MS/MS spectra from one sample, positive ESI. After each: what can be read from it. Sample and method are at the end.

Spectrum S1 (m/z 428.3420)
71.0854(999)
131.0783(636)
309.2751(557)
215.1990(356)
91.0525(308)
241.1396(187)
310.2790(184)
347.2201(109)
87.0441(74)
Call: By mass alone: 87.0441 C4H7O2+, 71.0854 C5H11+. Observed at 3.6 min.

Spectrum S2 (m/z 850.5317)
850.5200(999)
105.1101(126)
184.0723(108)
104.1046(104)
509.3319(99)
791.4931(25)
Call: Best ion formula, uncertain: C46H77NO11P+. Observed at 3.7 min.

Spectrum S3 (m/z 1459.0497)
973.6938(999)
487.3535(330) (C34H47O2+)
972.6808(178) (C49H98NO17+)
486.3412(95) (C26H48NO7+)
470.3453(80) (C26H48NO6+)
454.2893(73)
469.3409(59)
315.3405(57)
346.3352(38)
Call: Tentatively CCCCCC=CCC=CCCCCCCCC(=O)OCCOCCOCCOCCOCCOCCOCCOCCOCCOCCO or a related isomer (C38H72O12, [2M+NH4]+). This ion alone may not settle the call. Observed at 3.8 min.

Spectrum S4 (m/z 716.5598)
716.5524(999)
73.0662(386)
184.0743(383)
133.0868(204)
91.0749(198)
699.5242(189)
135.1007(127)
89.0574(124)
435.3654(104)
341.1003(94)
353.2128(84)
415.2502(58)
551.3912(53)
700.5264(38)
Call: Losses from the precursor: NH3 to 699.5242. By mass alone: 135.1007 C6H15O3+, 133.0868 C6H13O3+, 91.0749 C4H11O2+. Commonly read as 133.0868 (polyethylene glycol unit), though other structures fit. Observed at 3.8 min.

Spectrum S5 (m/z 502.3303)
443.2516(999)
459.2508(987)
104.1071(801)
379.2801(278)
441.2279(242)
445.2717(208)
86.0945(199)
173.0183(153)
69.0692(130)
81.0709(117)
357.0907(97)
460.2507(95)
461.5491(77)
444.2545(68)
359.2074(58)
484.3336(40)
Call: Likely formula C24H50NO6P ([M+Na]+, ion C24H50NNaO6P+). Observed at 3.9 min.

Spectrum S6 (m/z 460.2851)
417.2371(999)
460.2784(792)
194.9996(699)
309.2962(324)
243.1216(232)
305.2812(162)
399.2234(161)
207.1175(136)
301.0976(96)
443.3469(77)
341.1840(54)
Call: Tentatively the lipid LPE O-16:1 (C21H44NO6P, [M+Na]+). Observed at 3.9 min.

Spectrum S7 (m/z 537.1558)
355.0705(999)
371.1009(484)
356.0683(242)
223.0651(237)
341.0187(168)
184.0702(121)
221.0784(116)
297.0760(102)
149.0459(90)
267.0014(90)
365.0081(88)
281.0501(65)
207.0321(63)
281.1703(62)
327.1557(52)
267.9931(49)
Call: Reads as siloxane background ion. Observed at 4.0 min.

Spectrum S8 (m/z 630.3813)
630.3727(999) (precursor)
571.2986(281) (C27H49NaO9P+ (loss of C3H9N))
546.3539(260)
374.2117(247)
89.0591(173) (C4H9O2+)
60.0559(91)
447.3150(91)
281.1762(81) (C16H25O4+)
203.0310(68)
572.3008(68)
550.4693(53)
448.3152(51)
Call: Tentatively the lipid PC 22:1;O (C30H58NO9P, [M+Na]+). This scan alone may not settle the call. Observed at 4.1 min.

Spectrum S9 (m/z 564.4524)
309.2768(999) (C20H37O2+)
547.4198(387) (C30H59O8+ (loss of NH3))
89.0593(175)
548.4246(122)
299.3500(122)
73.0650(102) (C4H9O+)
459.2138(102)
346.2563(99) (C18H36NO5+)
505.2238(92)
310.2803(89)
234.0452(89)
Call: Tentatively CCCCCCCCC=CCCCCCCCC(=O)OCCOCCOCCOCCOCCOCCO or a related isomer (C30H58O8, [M+NH4]+). Class: Fatty Acyls. Observed at 4.3 min.
Structure candidates for C30H58O8 [M+NH4]+, most likely first: CCCCCCCCC=CCCCCCCCC(=O)OCCOCCOCCOCCOCCOCCO, p=0.70; not listed, p=0.30

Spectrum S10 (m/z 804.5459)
804.5352(999) (precursor)
184.0731(679) (C5H15NO4P+)
772.4946(200)
745.4780(114)
457.8821(75)
185.0771(74)
325.1932(63)
496.3385(59) (C24H51NO7P+)
621.4771(58)
236.8226(36)
Call: Likely formula C42H78NO11P ([M+H]+, ion C42H79NO11P+). This scan alone may not settle the call. Observed at 4.3 min.

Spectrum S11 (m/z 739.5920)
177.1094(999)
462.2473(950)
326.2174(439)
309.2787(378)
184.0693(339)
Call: Best ion formula, uncertain: C45H80NaO6+. This ion alone may not settle the call. Observed at 4.4 min.

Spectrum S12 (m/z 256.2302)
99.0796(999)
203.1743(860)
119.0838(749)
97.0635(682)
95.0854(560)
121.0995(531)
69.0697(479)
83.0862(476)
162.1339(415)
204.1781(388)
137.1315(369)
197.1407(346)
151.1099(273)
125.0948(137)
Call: Unknown. Observed at 4.4 min.

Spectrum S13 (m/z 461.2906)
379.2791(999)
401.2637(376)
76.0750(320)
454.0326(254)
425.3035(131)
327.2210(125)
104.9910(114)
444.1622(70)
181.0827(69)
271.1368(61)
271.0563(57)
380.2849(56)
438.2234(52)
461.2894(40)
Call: Best ion formula, uncertain: C22H46KO7+. This ion alone may not settle the call. Observed at 4.4 min.

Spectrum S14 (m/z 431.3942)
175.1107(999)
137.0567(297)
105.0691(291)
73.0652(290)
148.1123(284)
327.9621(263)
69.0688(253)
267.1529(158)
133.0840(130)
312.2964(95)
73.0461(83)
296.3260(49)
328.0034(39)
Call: By mass alone: 148.1123 C10H14N+, 105.0691 C8H9+, 73.0652 C4H9O+, 69.0688 C5H9+. Tentative formulas, best first: C29H51O2+, score 0.32. Observed at 4.6 min.

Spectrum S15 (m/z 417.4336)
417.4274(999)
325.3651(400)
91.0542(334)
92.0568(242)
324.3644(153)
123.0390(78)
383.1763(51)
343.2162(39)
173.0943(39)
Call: Composition C29H54N+; not identified further. What was isolated is the M+1 isotope of that ion. Observed at 4.7 min.

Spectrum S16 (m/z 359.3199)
91.0542(999) (C7H7+)
268.3001(706)
71.0861(196) (C5H11+)
69.0700(76) (C5H9+)
95.0846(70) (C7H11+)
135.0798(56) (C9H11O+)
85.1018(48) (C6H13+)
75.0437(33)
Call: Tentatively the lipid MG 18:0 (C21H42O4, [M+H]+). Observed at 4.9 min.

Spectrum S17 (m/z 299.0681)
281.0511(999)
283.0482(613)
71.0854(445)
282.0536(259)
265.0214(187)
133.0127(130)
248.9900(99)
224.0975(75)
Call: Reads as siloxane background ion. Observed at 5.0 min.

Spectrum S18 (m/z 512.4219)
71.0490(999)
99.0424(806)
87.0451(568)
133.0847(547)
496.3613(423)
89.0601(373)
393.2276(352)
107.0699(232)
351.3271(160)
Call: By mass alone: 107.0699 C4H11O3+, 89.0601 C4H9O2+. Commonly read as 89.0601 (polyethylene glycol unit), though other structures fit. Observed at 5.0 min.

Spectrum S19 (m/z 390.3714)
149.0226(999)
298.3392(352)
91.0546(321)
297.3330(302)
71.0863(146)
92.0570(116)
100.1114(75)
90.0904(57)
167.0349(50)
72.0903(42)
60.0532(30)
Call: By mass alone: 100.1114 C6H14N+, 91.0546 C7H7+, 90.0904 C4H12NO+, 71.0863 C5H11+. Commonly read as 91.0546 (benzyl or tropylium), though other structures fit. Observed at 5.0 min.

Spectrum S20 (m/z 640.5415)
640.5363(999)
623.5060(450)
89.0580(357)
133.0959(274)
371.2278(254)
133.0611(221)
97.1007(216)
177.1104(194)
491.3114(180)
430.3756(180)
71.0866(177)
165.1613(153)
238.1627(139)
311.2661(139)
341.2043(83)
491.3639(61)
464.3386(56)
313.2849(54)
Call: Best ion formula, uncertain: C34H74NO9+. This scan alone may not settle the call. Observed at 5.1 min.

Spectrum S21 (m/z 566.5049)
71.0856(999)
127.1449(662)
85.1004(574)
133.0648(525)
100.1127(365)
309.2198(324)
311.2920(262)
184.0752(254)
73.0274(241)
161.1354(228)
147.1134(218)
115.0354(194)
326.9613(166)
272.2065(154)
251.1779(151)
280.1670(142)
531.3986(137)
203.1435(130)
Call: By mass alone: 100.1127 C6H14N+, 85.1004 C6H13+, 73.0274 C3H5O2+, 71.0856 C5H11+. Observed at 5.1 min.

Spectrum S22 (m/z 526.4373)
89.0601(999)
327.2010(719) (C14H31O8+)
526.4308(672) (precursor)
508.5089(382)
142.1658(375)
221.1343(280)
Call: Best ion formula, uncertain: C27H60NO8+. This scan alone may not settle the call. Observed at 5.1 min.
Structure candidates for C27H56O8 [M+NH4]+, most likely first: CCCCCCCCCCCCCOCCOCCOCCOCCOCCOCCOCCO, p=0.10; CCCCCCCCCCCC(C)OCCOCCOCCOCCOCCOCCOCCO (in silico), p=0.03; not listed, p=0.87

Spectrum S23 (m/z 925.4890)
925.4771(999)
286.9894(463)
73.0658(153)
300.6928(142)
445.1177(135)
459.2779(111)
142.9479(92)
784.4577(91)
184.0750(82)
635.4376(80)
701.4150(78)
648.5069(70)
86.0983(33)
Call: Losses from the precursor: C2H8NO4P to 784.4577. By mass alone: 73.0658 C4H9O+. Observed at 5.2 min.

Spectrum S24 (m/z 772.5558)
184.0732(999) (C5H15NO4P+)
772.5461(300) (precursor)
103.0734(274)
86.0944(137)
535.2675(81)
405.2742(74) (C21H42O5P+)
Call: Likely formula C42H78NO9P ([M+H]+, ion C42H79NO9P+). Class: Glycerophospholipids. Observed at 5.2 min.

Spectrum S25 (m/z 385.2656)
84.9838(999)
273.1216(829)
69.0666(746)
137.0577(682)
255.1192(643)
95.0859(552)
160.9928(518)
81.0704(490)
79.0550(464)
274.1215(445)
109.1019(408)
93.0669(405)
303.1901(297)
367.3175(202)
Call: By mass alone: 109.1019 C8H13+, 95.0859 C7H11+, 81.0704 C6H9+, 79.0550 C6H7+. Observed at 5.2 min.

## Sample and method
Instrument: 6560 Q-TOF LC/MS
Study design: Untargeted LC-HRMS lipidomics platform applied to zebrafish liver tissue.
Run details: run type: pooled QC
Study: Lipidomics of zebrafish liver tissues
Repository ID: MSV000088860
